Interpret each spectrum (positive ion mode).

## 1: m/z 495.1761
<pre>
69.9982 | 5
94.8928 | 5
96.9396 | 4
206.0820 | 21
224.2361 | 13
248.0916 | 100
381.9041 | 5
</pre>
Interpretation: The ion at 248.0916 would be the monomer if this is a proton-bound dimer. Tentative formulas, best first: C26H27N2O8+ (54% of fragment height). RT 185 s.

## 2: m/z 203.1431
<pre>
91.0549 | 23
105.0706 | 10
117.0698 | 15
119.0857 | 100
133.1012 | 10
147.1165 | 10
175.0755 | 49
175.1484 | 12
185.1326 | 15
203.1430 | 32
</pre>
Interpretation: The ion is C14H19O+. A better scan would help confirm this. Estimated probability 0.98. RT 217 s.
Peaks: 91.0549: C7H7+ | 105.0706: C8H9+ (C6H10O lost) | 117.0698: C9H9+ (C5H10O lost) | 119.0857: C9H11+ (C5H8O lost) | 133.1012: C10H13+ (C4H6O lost) | 147.1165: C11H15+ (C3H4O lost) | 175.1484: C13H19+ (CO lost) | 185.1326: C14H17+ (H2O lost) | 203.1430: precursor

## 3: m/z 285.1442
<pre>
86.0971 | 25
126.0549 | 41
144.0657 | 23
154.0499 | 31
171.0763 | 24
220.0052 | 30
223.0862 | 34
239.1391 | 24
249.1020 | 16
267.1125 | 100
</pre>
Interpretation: Ion formula probably C13H21N2O5+. RT 134 s.

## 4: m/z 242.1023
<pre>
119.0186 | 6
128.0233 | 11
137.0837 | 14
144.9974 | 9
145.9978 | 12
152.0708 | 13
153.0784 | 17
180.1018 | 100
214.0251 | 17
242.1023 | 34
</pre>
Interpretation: Ion formula probably C11H16NO5+. Likely class: Carboxylic acids and derivatives. Estimated probability 0.79. RT 20 s.
Peaks: 137.0837: C8H11NO+• | 152.0708: C8H10NO2+ (C3H6O3 lost) | 153.0784: C8H11NO2+• | 180.1018: C10H14NO2+ (CH2O3 lost) | 242.1023: precursor
Possible structures for C11H15NO5 [M+H]+ (probability): 2-amino-3-(3,4-dimethoxyphenyl)-3-hydroxypropanoic acid, COc1ccc(C(O)C(N)C(=O)O)cc1OC, p=0.34 | CCOC(=O)C#CC1(O)CCN(C(=O)O)CC1, p=0.06 | CC(C(=O)OO)n1c(O)c2c(c1O)CCCC2, p=0.04 | not listed, p=0.56

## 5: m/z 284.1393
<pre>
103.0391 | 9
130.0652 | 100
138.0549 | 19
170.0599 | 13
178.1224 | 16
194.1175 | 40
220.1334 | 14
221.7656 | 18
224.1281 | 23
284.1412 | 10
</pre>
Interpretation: Tentatively cyclo(L-Trp-L-Pro), O=C1NC(Cc2c[nH]c3ccccc23)C(=O)N2CCCC12 or a related isomer (C16H17N3O2, [M+H]+). Likely class: Carboxylic acids and derivatives. Estimated probability 0.51. RT 155 s.
Peaks: 130.0652: C9H8N+ | 138.0549: C7H8NO2+ | 170.0599: C11H8NO+ | 284.1412: precursor
Possible structures for C16H17N3O2 [M+H]+ (probability): cyclo(L-Trp-L-Pro), O=C1NC(Cc2c[nH]c3ccccc23)C(=O)N2CCCC12, p=0.51 | not listed, p=0.49

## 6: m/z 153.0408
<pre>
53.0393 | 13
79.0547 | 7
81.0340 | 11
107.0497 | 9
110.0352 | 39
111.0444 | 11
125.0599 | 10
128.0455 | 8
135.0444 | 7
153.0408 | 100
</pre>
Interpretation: Ion C5H5N4O2+, likely [M+H]+ of C5H4N4O2; structure open. RT 23 s.

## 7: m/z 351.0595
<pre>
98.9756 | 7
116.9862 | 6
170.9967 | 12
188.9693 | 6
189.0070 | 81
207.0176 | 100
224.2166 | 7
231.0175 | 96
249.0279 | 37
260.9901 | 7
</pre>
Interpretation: Mass differences fit C6H10O5 to 189.0070, C6H12O6 to 170.9967. RT 19 s.

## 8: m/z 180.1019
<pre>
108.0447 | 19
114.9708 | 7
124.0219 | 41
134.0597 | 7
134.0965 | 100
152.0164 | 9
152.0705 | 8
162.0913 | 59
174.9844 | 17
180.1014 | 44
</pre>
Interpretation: Ion C10H14NO2+, likely [M+H]+ of C10H13NO2; structure open. Estimated probability 0.90. RT 144 s.
Peaks: 108.0447: C6H6NO+ (C4H8O lost) | 134.0597: C8H8NO+ (C2H6O lost) | 134.0965: C9H12N+ (CH2O2 lost) | 152.0705: C8H10NO2+ (C2H4 lost) | 162.0913: C10H12NO+ (H2O lost) | 180.1014: precursor

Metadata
Organisms in the study include: Botrytis cinerea, Bacillus subtilis
Instrument: Q Exactive HF
Method: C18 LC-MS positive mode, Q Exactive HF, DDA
Project: Botrytis-Bacillus - Interaction
